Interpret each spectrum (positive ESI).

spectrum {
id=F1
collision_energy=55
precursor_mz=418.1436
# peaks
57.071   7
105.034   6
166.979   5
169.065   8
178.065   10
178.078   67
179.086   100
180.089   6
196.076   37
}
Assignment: Likely formula C28H19NO3 ([M+H]+, ion C28H20NO3+). Confidence 0.83. It comes off at 13.6 min.
Peaks:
  196.076 C13H10NO+
  179.086 C14H11+
  178.078 C14H10+•
  178.065 C13H8N+
  169.065 C12H9O+
  105.034 C7H5O+

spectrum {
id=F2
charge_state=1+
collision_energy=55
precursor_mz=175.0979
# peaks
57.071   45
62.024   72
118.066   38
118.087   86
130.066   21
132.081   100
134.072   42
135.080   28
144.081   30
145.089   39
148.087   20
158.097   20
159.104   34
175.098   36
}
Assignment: The ion is C9H11N4+. A better scan would help confirm this. It comes off at 13.6 min.

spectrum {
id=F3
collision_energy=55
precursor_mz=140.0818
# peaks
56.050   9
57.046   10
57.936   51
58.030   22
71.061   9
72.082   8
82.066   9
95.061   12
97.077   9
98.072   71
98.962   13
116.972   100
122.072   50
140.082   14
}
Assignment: Likely formula C6H9N3O ([M+H]+, ion C6H10N3O+). Confidence 0.83. It comes off at 13.5 min.
Peaks:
  140.082 C6H10N3O+ (precursor)
  122.072 C6H8N3+ (loss of H2O)
  98.072 C4H8N3+ (loss of C2H2O)
  97.077 C5H9N2+ (loss of HNCO)
  95.061 C5H7N2+ (loss of CH3NO)
  82.066 C5H8N+ (loss of CH2N2O)
  72.082 C4H10N+ (loss of C2N2O)
  71.061 C3H7N2+ (loss of C3H3NO)
  58.030 C2H4NO+ (loss of C4H6N2)
  57.046 C2H5N2+ (loss of C4H5NO)
  56.050 C3H6N+ (loss of C3H4N2O)
Chance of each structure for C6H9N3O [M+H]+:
  4-Amino-5-hydroxymethyl-2-methylpyrimidine, Cc1ncc(CO)c(=N)[nH]1 4%
  N-(1-methylpyrazol-4-yl)acetamide, CC(=O)Nc1cnn(C)c1 4%
  N-(5-methyl-1H-pyrazol-4-yl)acetamide, CC(=O)Nc1cn[nH]c1C 3%
  something else 89%

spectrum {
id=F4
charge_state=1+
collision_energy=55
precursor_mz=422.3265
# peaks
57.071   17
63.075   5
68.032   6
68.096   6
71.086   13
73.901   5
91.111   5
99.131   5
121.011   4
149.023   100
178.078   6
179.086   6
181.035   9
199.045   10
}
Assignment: The ion is C25H44NO4+. A better scan would help confirm this. Confidence 0.96. It comes off at 13.5 min.
Peaks:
  179.086 C14H11+
  149.023 C8H5O3+
  71.086 C5H11+
  57.071 C4H9+

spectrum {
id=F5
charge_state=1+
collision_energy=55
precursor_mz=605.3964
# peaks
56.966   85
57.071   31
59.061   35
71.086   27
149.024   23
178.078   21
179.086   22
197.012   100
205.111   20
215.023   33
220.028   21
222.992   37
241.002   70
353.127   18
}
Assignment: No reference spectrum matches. No confident formula. Low-mass fragments fit 149.024 C8H5O3+, 71.086 C5H11+. Possible markers: 149.024 (phthalate). It comes off at 13.5 min.

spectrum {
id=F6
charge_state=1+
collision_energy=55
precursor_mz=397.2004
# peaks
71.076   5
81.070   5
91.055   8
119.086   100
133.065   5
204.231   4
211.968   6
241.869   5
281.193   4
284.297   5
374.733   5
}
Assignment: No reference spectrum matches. No confident formula. Low-mass fragments fit 119.086 C9H11+, 91.055 C7H7+. It comes off at 13.5 min.

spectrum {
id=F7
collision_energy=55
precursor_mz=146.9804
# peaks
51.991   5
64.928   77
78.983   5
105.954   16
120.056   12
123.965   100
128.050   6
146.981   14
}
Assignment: Reads as magnesium adduct ion (MgC2H4N2O2Cl+). Confidence 0.69. It comes off at 13.4 min.

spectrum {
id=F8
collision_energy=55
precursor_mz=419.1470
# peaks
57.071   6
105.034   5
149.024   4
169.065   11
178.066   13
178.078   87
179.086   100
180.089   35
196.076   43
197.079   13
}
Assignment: Likely formula C28H19NO3 ([M+H]+, ion C28H20NO3+). What was isolated is the M+1 isotope of that ion. Confidence 0.75. It comes off at 13.4 min.

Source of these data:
Source: Bacteroides fragilis
Acquired on: Thermo Q-Exactive HF
Strain: ATCC 25285
Time: 24 h
Method: Fmoc-derivatization-LC-HRMS
Treatment: 13C-labelled inulin tracer
Material: microbial cells
Sample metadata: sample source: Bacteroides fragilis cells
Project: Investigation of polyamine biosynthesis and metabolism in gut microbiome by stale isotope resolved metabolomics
